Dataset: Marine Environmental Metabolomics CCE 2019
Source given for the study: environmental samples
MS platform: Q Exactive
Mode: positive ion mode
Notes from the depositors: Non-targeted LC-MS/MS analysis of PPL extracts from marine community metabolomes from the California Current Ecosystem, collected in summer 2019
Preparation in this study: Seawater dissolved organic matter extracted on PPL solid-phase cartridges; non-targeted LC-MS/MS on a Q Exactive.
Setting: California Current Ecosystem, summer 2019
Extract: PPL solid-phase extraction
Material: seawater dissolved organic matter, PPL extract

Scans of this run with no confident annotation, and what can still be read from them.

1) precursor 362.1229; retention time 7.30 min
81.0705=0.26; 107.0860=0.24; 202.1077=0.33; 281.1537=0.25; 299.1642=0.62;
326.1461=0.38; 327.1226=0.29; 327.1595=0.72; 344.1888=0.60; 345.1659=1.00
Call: Fragments with one fitting formula: 107.0860 C8H11+, 81.0705 C6H9+. No formula scored well. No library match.

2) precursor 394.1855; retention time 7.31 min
137.0598=0.25 (C8H9O2+); 313.1802=0.29; 331.1540=0.40 (C19H23O5+ (loss of CH5NO2)); 331.1909=0.26; 341.1753=0.25;
347.1496=0.22 (C19H23O6+ (loss of CH5NO)); 359.1487=1.00; 359.1866=0.46; 377.1589=0.67; 377.1977=0.40
Call: Ion C20H28NO7+, likely [M+NH4]+ of C20H24O7; structure open. Estimated probability 0.94.

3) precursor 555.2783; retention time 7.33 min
81.0706=0.15 (C6H9+); 95.0862=0.14 (C7H11+); 107.0859=0.09 (C8H11+); 109.1017=0.14 (C8H13+); 121.1015=0.09;
123.1171=0.10 (C9H15+); 126.0222=1.00 (C2H8NO3S+); 277.2526=0.16 (C19H33O+); 278.1425=0.13 (C12H24NO4S+); 402.2676=0.71 (C21H40NO4S+)
Call: Ion C24H47N2O8S2+, likely [M+H]+ of C24H46N2O8S2; structure open. Estimated probability 0.75.
